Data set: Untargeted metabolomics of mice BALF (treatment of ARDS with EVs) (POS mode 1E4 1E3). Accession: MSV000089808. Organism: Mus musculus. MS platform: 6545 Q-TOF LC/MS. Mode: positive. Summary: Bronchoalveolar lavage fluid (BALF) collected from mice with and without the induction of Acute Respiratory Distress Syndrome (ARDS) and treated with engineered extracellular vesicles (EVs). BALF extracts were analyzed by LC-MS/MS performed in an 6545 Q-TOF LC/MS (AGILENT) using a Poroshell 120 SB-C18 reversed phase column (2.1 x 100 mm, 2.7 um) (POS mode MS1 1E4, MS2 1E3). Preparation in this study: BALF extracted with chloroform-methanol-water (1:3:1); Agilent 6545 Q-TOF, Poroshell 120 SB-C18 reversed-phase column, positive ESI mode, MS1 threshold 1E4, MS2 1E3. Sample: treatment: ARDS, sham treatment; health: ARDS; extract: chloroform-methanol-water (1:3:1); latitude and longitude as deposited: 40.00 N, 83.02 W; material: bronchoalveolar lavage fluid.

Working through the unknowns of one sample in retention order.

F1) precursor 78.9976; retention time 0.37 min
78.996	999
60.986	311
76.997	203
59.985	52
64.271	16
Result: Reads as inorganic or metal-containing ion. (p = 0.80)

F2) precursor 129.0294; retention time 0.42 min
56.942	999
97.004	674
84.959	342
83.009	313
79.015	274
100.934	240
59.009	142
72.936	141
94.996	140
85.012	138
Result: Reads as inorganic or metal-containing ion. This scan alone may not settle the call. (p = 0.74)

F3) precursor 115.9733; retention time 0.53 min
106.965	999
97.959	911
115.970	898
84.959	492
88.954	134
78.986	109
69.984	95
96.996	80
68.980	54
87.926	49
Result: Reads as inorganic or metal-containing ion. (p = 0.80)

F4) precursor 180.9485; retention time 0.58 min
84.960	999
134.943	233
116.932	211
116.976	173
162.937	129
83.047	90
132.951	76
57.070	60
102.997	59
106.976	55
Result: Reads as inorganic or metal-containing ion. (p = 0.80)

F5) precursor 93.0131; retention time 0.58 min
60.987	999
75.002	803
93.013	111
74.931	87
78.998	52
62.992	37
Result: Neutral losses: H2O to 75.002, CH4O to 60.987. Formula: undetermined. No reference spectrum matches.

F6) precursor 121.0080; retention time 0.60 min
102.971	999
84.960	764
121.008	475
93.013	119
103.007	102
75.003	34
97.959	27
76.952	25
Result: Reads as inorganic or metal-containing ion. (p = 0.80)

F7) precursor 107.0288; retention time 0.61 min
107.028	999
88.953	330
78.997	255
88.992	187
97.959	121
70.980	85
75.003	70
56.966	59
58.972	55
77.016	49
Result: Neutral losses: C2H4 to 78.997, CH4O to 75.003. Formula: undetermined. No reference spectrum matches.

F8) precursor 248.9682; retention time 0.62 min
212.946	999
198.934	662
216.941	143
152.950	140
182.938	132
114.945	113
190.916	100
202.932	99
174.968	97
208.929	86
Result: Reads as inorganic or metal-containing ion. (p = 0.80)

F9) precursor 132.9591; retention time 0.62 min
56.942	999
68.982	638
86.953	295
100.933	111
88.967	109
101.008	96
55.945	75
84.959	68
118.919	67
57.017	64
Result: Reads as inorganic or metal-containing ion. (p = 0.80)

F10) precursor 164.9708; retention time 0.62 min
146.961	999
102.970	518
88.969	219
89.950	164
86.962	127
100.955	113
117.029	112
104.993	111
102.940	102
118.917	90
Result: Reads as inorganic or metal-containing ion. (p = 0.80)

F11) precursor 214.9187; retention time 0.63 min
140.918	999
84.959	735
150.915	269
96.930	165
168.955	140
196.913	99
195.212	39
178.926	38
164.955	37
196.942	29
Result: Reads as inorganic or metal-containing ion. (p = 0.80)

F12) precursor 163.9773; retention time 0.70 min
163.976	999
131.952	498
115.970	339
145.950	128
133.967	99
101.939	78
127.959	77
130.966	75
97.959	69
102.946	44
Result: Reads as inorganic or metal-containing ion. (p = 0.80)

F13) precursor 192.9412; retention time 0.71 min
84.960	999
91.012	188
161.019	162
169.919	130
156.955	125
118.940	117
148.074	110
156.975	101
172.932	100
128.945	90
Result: Reads as inorganic or metal-containing ion. (p = 0.65)

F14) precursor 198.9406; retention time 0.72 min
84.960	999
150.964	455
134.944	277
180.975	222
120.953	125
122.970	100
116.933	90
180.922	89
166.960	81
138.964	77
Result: Reads as inorganic or metal-containing ion. (p = 0.80)

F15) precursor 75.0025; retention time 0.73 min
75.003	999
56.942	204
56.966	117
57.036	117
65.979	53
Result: Reads as inorganic or metal-containing ion. This scan alone may not settle the call. (p = 0.77)
